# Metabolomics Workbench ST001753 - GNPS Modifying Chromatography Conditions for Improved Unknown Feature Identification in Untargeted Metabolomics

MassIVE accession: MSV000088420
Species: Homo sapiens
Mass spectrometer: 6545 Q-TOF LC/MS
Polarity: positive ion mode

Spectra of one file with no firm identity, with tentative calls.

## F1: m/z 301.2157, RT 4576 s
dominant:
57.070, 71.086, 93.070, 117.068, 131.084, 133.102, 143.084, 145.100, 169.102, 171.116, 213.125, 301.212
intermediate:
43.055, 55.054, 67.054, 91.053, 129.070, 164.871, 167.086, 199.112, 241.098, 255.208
Low-mass fragments fit 171.116 C13H15+, 145.100 C11H13+, 143.084 C11H11+, 129.070 C10H9+, 93.070 C7H9+, 71.086 C5H11+, 67.054 C5H7+, 57.070 C4H9+, 55.054 C4H7+, 43.055 C3H7+.

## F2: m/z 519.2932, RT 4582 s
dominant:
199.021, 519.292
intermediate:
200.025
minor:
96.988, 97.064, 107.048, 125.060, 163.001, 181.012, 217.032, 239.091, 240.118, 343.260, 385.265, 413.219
Likely Pregnanediol glucuronide, CC(O)C1CCC2C3CCC4CC(OC5OC(C(=O)O)C(O)C(O)C5O)CCC4(C)C3CCC12C or a close isomer (C27H44O8, [M+Na]+). Likely class: Steroids and steroid derivatives. Confidence 0.74.
Peak formulas, by exact mass: 519.292: C27H44NaO8+ precursor; 343.260: C21H36NaO2+; 217.032: C6H10NaO7+; 199.021: C6H8NaO6+; 181.012: C8H5O5+
Candidates for C27H44O8 [M+Na]+, with the chance of each: Pregnanediol glucuronide, CC(O)C1CCC2C3CCC4CC(OC5OC(C(=O)O)C(O)C(O)C5O)CCC4(C)C3CCC12C 74%; other 26%

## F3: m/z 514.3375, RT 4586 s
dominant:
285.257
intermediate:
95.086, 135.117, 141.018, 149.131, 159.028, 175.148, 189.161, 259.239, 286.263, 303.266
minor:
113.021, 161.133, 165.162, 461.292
[M+NH4]+ of C27H44O8; a weak lead is Pregnanediol glucuronide, CC(O)C1CCC2C3CCC4CC(OC5OC(C(=O)O)C(O)C(O)C5O)CCC4(C)C3CCC12C or something close to it. Likely class: Steroids and steroid derivatives. Confidence 0.55.
Peak formulas, by exact mass: 285.257: C21H33+; 175.148: C13H19+; 161.133: C12H17+; 159.028: C6H7O5+; 141.018: C6H5O4+; 135.117: C10H15+; 95.086: C7H11+
Candidates for C27H44O8 [M+NH4]+, with the chance of each: Pregnanediol glucuronide, CC(O)C1CCC2C3CCC4CC(OC5OC(C(=O)O)C(O)C(O)C5O)CCC4(C)C3CCC12C 55%; CC(O)C1CCC2C3CCC4CC(OC5C(O)OC(C(=O)O)C(O)C5O)CCC4(C)C3CCC12C 4%; CC1CC2CC(OC3OC(C(=O)O)C(O)C(O)C3O)CCC2(C)C2CCC3(C)C(CCC3(C)O)C12 3%; CC(OC1OC(C(=O)O)C(O)C(O)C1O)C1CCC2C3CCC4CC(O)CCC4(C)C3CCC12C (in silico) 3%; other 35%

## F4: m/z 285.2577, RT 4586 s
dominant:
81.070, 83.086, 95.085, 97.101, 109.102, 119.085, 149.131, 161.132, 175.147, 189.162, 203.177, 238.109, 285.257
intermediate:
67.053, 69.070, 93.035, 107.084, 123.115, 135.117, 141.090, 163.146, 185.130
Low-mass fragments fit 161.132 C12H17+, 135.117 C10H15+, 119.085 C9H11+, 97.101 C7H13+, 95.085 C7H11+, 83.086 C6H11+, 81.070 C6H9+, 69.070 C5H9+.

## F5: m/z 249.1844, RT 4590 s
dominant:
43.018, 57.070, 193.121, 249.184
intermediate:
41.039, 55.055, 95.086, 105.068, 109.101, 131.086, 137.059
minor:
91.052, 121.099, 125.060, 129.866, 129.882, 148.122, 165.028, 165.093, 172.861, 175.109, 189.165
Likely 3',5'-Bis(tert-butyl)-4'-hydroxyacetophenone, CC(=O)c1cc(C(C)(C)C)c(O)c(C(C)(C)C)c1 (C16H24O2, [M+H]+). Confidence 0.79.
Peak formulas, by exact mass: 249.184: C16H25O2+ precursor; 193.121: C12H17O2+ from *c1cc(C(C)=O)cc(C(C)(C)C)c1O; 137.059: C8H9O2+; 131.086: C10H11+; 109.101: C8H13+; 95.086: C7H11+; 57.070: C4H9+ from *C(C)(C)C; 55.055: C4H7+; 43.018: C2H3O+; 41.039: C3H5+
Candidates for C16H24O2 [M+H]+, with the chance of each: 3',5'-Bis(tert-butyl)-4'-hydroxyacetophenone, CC(=O)c1cc(C(C)(C)C)c(O)c(C(C)(C)C)c1 79%; 1-(2,3-ditert-butyl-4-hydroxyphenyl)ethanone, CC(=O)c1ccc(O)c(C(C)(C)C)c1C(C)(C)C 3%; other 18%

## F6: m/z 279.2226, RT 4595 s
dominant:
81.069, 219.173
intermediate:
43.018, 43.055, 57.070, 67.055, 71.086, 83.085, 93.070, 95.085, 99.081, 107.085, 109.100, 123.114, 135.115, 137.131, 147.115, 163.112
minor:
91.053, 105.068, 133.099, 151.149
Low-mass fragments fit 71.086 C5H11+, 57.070 C4H9+, 43.055 C3H7+, 43.018 C2H3O+.

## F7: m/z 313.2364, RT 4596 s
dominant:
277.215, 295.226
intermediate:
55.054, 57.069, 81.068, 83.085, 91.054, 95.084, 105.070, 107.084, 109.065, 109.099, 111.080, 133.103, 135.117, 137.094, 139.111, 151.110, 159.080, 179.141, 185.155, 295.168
Ion formula probably C18H33O4+. Confidence 0.84.
Peak formulas, by exact mass: 295.226: C18H31O3+ (loss of H2O); 277.215: C18H29O2+ (loss of 2 H2O); 159.080: C11H11O+; 139.111: C9H15O+; 135.117: C10H15+; 111.080: C7H11O+; 109.065: C7H9O+; 105.070: C8H9+; 91.054: C7H7+; 83.085: C6H11+; 57.069: C4H9+; 55.054: C4H7+

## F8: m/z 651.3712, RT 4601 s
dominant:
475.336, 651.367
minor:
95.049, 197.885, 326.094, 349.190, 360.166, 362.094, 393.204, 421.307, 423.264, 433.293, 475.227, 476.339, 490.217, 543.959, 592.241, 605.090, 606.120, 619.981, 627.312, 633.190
Ion formula probably C33H56NaO11+. Likely class: Steroids and steroid derivatives. Confidence 0.54.
Peak formulas, by exact mass: 651.367: C33H56NaO11+ precursor; 475.336: C27H48NaO5+; 95.049: C6H7O+

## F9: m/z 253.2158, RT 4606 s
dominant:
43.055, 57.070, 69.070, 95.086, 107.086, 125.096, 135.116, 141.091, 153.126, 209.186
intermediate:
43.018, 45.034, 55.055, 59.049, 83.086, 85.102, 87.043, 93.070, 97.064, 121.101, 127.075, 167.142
C16H29O2+; most likely C16H28O2 as [M+H]+. No structure assigned. Confidence 0.77.
Peak formulas, by exact mass: 153.126: C10H17O+; 141.091: C8H13O2+; 135.116: C10H15+; 127.075: C7H11O2+; 125.096: C8H13O+; 121.101: C9H13+; 107.086: C8H11+; 97.064: C6H9O+; 95.086: C7H11+; 93.070: C7H9+; 87.043: C4H7O2+; 83.086: C6H11+; 69.070: C5H9+; 59.049: C3H7O+; 57.070: C4H9+; 55.055: C4H7+; 45.034: C2H5O+; 43.055: C3H7+; 43.018: C2H3O+

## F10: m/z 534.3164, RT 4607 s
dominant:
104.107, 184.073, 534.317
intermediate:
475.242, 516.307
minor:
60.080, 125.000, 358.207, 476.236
Probably PC 18:2, C26H48NO8P, as [M+H]+. Confidence 0.87.
Peak formulas, by exact mass: 534.317: C26H49NO8P+ precursor; 516.307: C26H47NO7P+ (loss of H2O); 475.242: C23H40O8P+ (loss of C3H9N); 184.073: C5H15NO4P+; 104.107: C5H14NO+

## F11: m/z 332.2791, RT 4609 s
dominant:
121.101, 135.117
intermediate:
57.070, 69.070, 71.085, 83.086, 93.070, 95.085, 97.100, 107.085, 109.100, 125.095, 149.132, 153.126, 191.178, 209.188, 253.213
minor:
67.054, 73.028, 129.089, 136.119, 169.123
C18H38NO4+; most likely C18H34O4 as [M+NH4]+. No structure assigned. Confidence 0.86.
Peak formulas, by exact mass: 149.132: C11H17+; 135.117: C10H15+; 125.095: C8H13O+; 121.101: C9H13+; 109.100: C8H13+; 107.085: C8H11+; 97.100: C7H13+; 95.085: C7H11+; 93.070: C7H9+; 83.086: C6H11+; 73.028: C3H5O2+; 71.085: C5H11+; 69.070: C5H9+; 67.054: C5H7+; 57.070: C4H9+
Candidates for C18H34O4 [M+NH4]+, with the chance of each: CC(C)CC(C)(C#CC(C)(CC(C)C)OCCO)OCCO 29%; other 71%

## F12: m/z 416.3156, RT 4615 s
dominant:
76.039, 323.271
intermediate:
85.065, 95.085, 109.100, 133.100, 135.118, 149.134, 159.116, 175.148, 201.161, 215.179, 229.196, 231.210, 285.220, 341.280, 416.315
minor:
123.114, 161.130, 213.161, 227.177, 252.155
Likely Glycolithocholic acid, CC(CCC(=O)NCC(=O)O)C1CCC2C3CCC4CC(O)CCC4(C)C3CCC12C (C26H43NO4, [M+H-H2O]+). Likely class: Steroids and steroid derivatives. Confidence 0.78.
Peak formulas, by exact mass: 416.315: C26H42NO3+ precursor; 285.220: C20H29O+; 231.210: C17H27+; 215.179: C16H23+; 175.148: C13H19+; 159.116: C12H15+; 133.100: C10H13+; 109.100: C8H13+; 95.085: C7H11+; 85.065: C5H9O+; 76.039: C2H6NO2+
Candidates for C26H43NO4 [M+H-H2O]+, with the chance of each: Glycolithocholic acid, CC(CCC(=O)NCC(=O)O)C1CCC2C3CCC4CC(O)CCC4(C)C3CCC12C 78%; other 22%

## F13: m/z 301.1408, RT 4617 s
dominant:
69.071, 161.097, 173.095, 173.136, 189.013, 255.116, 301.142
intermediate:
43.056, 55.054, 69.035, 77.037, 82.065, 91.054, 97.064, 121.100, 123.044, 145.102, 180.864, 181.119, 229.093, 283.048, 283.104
Ion formula probably C16H22NaO4+.

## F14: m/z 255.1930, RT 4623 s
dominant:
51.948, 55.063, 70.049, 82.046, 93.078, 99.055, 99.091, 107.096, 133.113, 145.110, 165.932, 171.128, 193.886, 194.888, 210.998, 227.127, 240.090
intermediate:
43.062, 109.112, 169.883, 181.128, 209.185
Not annotated.

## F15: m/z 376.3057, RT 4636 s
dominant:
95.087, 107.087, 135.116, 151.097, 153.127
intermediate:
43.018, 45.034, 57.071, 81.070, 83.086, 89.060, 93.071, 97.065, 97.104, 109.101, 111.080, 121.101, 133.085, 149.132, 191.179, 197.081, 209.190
C20H42NO5+; most likely C20H38O5 as [M+NH4]+. No structure assigned. Confidence 0.86.
Peak formulas, by exact mass: 191.179: C14H23+; 153.127: C10H17O+; 151.097: C6H15O4+; 149.132: C11H17+; 135.116: C10H15+; 121.101: C9H13+; 111.080: C7H11O+; 109.101: C8H13+; 97.065: C6H9O+; 83.086: C6H11+; 81.070: C6H9+; 43.018: C2H3O+

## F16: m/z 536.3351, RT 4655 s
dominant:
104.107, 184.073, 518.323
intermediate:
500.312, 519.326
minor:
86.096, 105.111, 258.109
C26H51NO8P+; most likely C26H50NO8P as [M+H]+. No structure assigned. Likely class: Glycerophospholipids. Confidence 0.81.
Peak formulas, by exact mass: 518.323: C26H49NO7P+ (loss of H2O); 500.312: C26H47NO6P+ (loss of 2 H2O); 184.073: C5H15NO4P+; 104.107: C5H14NO+

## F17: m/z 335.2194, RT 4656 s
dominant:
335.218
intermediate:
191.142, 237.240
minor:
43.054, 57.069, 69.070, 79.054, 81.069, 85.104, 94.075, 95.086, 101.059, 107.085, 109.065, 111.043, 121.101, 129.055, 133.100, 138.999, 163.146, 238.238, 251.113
Ion formula probably C18H32NaO4+. Confidence 0.57.
Peak formulas, by exact mass: 335.218: C18H32NaO4+ precursor; 191.142: C13H19O+; 138.999: C4H4NaO4+; 129.055: C6H9O3+; 121.101: C9H13+; 111.043: C6H7O2+; 109.065: C7H9O+; 107.085: C8H11+; 101.059: C5H9O2+; 95.086: C7H11+; 81.069: C6H9+; 79.054: C6H7+; 69.070: C5H9+; 57.069: C4H9+; 43.054: C3H7+

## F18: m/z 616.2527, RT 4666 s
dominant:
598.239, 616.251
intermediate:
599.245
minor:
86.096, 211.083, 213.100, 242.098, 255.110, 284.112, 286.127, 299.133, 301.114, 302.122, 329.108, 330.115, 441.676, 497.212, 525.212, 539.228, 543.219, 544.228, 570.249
Tentative formulas, best first: C33H37F3NO7+, score 0.87. If C33H37F3NO7+: peaks explained: 598.239 C33H35F3NO6+, 543.219 C30H33F2O7+, 302.122 C13H20NO7+, 286.127 C13H20NO6+, 284.112 C13H18NO6+. Mass differences fit H2O to 598.239.

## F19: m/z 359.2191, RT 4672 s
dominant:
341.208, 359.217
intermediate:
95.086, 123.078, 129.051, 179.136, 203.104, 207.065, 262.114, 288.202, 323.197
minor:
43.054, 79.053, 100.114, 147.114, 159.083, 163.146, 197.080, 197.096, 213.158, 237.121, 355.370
C20H32NaO4+; most likely C20H32O4 as [M+Na]+. No structure assigned. Confidence 0.87.
Peak formulas, by exact mass: 359.217: C20H32NaO4+ precursor; 341.208: C20H30NaO3+ (loss of H2O); 203.104: C11H16NaO2+; 129.051: C4H10NaO3+; 123.078: C6H12NaO+; 95.086: C7H11+; 79.053: C6H7+; 43.054: C3H7+
Candidates for C20H32O4 [M+Na]+, with the chance of each: CC(C)=CCCC(=CCCC(C)=CCCC(=CCO)CO)C(=O)O 24%; other 76%

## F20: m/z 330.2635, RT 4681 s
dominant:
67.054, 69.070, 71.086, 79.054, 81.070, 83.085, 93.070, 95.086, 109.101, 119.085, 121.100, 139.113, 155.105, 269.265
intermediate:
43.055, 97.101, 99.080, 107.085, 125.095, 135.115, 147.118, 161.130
[M+NH4]+ of C18H32O4; a weak lead is CCCCCC1OC1CC1OC1CCCCCCCC(=O)O or something close to it. Confidence 0.51.
Peak formulas, by exact mass: 125.095: C8H13O+; 121.100: C9H13+; 119.085: C9H11+; 109.101: C8H13+; 107.085: C8H11+; 99.080: C6H11O+; 97.101: C7H13+; 95.086: C7H11+; 93.070: C7H9+; 83.085: C6H11+; 81.070: C6H9+; 79.054: C6H7+; 71.086: C5H11+; 69.070: C5H9+; 67.054: C5H7+; 43.055: C3H7+
Candidates for C18H32O4 [M+NH4]+, with the chance of each: CCCCCC1OC1CC1OC1CCCCCCCC(=O)O 41%; other 59%

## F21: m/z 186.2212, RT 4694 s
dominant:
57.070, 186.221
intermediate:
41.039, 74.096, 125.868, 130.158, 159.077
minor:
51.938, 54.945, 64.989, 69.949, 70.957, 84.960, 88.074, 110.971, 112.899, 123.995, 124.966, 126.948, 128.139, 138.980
Ion formula probably C12H28N+. The call may need more than this one scan. Confidence 0.84.
Peak formulas, by exact mass: 186.221: C12H28N+ precursor; 130.158: C8H20N+ (loss of C4H8); 74.096: C4H12N+; 57.070: C4H9+; 41.039: C3H5+

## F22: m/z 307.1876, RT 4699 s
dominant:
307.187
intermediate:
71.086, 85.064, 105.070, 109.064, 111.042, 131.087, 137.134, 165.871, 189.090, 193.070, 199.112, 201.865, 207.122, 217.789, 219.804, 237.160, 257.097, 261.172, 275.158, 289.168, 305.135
Low-mass fragments fit 105.070 C8H9+, 71.086 C5H11+.
